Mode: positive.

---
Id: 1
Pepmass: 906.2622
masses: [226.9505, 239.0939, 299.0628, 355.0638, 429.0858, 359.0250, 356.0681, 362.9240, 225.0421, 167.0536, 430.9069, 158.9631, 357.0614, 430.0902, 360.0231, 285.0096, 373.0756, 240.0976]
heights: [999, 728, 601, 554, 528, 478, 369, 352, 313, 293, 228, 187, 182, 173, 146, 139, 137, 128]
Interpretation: Reads as siloxane background ion. Estimated probability 0.95. Retention time: 11.6 min.

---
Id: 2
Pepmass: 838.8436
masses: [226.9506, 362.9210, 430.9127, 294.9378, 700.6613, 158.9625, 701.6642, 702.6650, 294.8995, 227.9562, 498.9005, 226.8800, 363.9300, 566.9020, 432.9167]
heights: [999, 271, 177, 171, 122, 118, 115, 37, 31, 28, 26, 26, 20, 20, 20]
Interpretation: Likely salt cluster ion: C12H8O20F6Na11+. Estimated probability 0.89. Retention time: 11.7 min.

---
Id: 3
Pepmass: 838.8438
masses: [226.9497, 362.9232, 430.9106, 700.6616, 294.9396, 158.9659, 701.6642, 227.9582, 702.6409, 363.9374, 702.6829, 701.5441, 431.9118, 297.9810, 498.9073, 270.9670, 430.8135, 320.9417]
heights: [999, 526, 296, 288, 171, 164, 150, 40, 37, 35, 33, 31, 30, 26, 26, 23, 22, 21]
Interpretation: Likely salt cluster ion: C12H8O20F6Na11+. Estimated probability 0.89. Retention time: 11.7 min.

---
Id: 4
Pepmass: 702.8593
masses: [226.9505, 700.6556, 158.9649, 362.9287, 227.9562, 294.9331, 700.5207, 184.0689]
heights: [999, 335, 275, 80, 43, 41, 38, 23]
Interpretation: Likely salt cluster ion: C7H14O21P2Na9+. This scan alone may not settle the call. Estimated probability 0.80. Retention time: 11.7 min.

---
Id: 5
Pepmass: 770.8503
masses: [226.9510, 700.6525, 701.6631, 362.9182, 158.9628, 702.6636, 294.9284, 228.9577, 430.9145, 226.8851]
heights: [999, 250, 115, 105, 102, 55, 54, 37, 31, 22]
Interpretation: Likely salt cluster ion: C11H7O18F6Na10+. Estimated probability 0.90. Retention time: 11.7 min.

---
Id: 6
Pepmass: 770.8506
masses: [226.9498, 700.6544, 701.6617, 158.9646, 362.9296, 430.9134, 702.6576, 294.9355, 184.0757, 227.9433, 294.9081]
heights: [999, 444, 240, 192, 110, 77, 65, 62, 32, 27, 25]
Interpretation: Likely salt cluster ion: C11H7O18F6Na10+. Estimated probability 0.90. Retention time: 11.8 min.

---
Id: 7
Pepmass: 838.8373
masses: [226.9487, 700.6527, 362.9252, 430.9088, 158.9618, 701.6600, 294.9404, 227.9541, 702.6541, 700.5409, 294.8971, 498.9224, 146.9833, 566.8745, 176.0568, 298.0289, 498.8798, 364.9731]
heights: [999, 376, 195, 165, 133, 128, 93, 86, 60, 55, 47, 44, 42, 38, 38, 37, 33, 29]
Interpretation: Likely salt cluster ion: C12H8O20F6Na11+. Estimated probability 0.89. Retention time: 11.9 min.

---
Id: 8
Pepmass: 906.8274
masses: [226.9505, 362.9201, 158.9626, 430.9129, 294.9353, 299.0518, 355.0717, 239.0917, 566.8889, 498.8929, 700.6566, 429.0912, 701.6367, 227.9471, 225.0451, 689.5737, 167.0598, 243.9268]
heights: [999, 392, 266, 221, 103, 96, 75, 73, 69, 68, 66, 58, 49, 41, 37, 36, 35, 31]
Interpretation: Likely salt cluster ion: C13H13O26Na14+. Estimated probability 0.90. Retention time: 11.9 min.

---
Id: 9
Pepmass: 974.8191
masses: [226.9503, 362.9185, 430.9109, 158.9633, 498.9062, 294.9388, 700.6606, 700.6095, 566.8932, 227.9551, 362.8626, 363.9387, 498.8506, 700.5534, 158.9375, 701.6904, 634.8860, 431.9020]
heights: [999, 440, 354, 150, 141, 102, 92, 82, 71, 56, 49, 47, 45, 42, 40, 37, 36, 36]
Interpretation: Best ion formula, uncertain: C63H108NO6+. This scan alone may not settle the call. Much of the strong signal is not assigned to this ion. Retention time: 12.0 min.

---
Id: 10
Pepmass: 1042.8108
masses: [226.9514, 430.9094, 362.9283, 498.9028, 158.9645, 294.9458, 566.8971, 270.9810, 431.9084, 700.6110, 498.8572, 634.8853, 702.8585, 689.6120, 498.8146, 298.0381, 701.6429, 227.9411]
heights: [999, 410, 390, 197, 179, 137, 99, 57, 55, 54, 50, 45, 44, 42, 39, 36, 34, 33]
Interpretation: Likely salt cluster ion: C15H11O26F6Na14+. Estimated probability 0.94. Retention time: 12.1 min.

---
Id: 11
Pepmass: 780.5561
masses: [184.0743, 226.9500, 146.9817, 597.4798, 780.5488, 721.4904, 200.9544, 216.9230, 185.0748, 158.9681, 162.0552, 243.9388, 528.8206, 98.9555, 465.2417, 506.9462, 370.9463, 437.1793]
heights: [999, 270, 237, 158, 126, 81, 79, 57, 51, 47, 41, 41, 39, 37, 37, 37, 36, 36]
label: [null, null, "C2H5NaO4P+", null, "C42H80NNaO8P+ (precursor)", null, "C4H3NaO6P+", null, null, null, "C9H8NO2+", null, null, null, null, null, null, null]
Interpretation: Best ion formula, uncertain: C42H80NNaO8P+. Likely class: Glycerophospholipids. Estimated probability 0.62. Retention time: 12.1 min.

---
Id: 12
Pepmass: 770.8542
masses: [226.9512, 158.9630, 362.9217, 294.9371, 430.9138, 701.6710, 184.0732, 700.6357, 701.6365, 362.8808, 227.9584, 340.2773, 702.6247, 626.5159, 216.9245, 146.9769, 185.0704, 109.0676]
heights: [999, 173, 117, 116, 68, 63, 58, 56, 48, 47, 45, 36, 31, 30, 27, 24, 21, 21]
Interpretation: Likely salt cluster ion: C11H7O18F6Na10+. Estimated probability 0.90. Retention time: 12.1 min.

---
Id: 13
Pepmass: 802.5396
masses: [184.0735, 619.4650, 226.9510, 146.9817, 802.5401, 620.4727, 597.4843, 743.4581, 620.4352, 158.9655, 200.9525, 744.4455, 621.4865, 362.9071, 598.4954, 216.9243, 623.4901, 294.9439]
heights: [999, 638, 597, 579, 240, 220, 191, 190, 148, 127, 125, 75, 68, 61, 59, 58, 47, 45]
label: ["C5H15NO4P+", null, null, null, "C46H77NO8P+ (precursor)", null, null, null, "C40H61O3P+•", null, null, null, null, null, null, null, null, null]
Interpretation: Probably PC 38:8, C46H76NO8P, as [M+H]+. Estimated probability 0.73. Retention time: 12.2 min.

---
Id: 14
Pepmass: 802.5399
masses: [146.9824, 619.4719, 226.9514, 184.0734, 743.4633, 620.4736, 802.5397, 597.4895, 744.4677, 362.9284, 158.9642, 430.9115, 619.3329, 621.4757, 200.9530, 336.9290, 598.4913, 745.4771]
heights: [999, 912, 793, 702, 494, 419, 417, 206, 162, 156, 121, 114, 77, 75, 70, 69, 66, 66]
label: [null, null, null, "C5H15NO4P+", "C43H68O8P+", null, "C46H77NO8P+ (precursor)", null, null, null, null, null, null, null, null, null, null, "C43H70O8P+"]
Interpretation: Best ion formula, uncertain: C46H77NO8P+. Estimated probability 0.73. Retention time: 12.2 min.

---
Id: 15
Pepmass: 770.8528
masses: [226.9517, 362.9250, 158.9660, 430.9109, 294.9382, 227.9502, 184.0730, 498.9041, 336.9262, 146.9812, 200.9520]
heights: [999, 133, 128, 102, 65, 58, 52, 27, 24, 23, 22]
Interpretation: Likely salt cluster ion: C11H7O18F6Na10+. This scan alone may not settle the call. Estimated probability 0.86. Retention time: 12.3 min.

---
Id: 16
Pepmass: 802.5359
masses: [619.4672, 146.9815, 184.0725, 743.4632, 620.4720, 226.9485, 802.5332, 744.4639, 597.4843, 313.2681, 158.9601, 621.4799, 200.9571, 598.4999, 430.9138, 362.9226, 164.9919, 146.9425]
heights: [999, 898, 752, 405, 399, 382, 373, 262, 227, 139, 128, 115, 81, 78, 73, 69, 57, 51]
label: [null, null, "C5H15NO4P+", "C43H68O8P+", null, null, "C46H77NO8P+ (precursor)", "C42H67NO8P+", null, null, null, null, null, null, null, null, null, null]
Interpretation: Probably PC 38:8, C46H76NO8P, as [M+H]+. Estimated probability 0.71. Retention time: 12.3 min.

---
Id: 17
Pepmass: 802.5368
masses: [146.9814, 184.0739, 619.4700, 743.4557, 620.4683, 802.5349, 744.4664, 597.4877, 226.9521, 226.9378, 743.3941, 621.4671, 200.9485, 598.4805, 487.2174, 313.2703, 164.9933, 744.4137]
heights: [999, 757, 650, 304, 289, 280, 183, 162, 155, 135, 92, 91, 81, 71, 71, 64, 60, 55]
label: ["C2H5NaO4P+", null, null, null, null, "C44H78NNaO8P+ (precursor)", "C41H70NaO8P+•", null, null, null, null, null, null, null, null, null, "C2H7NaO5P+", null]
Interpretation: Ion C44H78NNaO8P+, likely [M+Na]+ of C44H78NO8P; structure open. Likely class: Glycerophospholipids. Estimated probability 0.88. Retention time: 12.3 min.

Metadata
Source given for the study: animalia
Instrument: maXis
Preparation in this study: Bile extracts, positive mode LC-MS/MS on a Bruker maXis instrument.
Material: bile
Method: positive mode LC-MS/MS, maXis
Title: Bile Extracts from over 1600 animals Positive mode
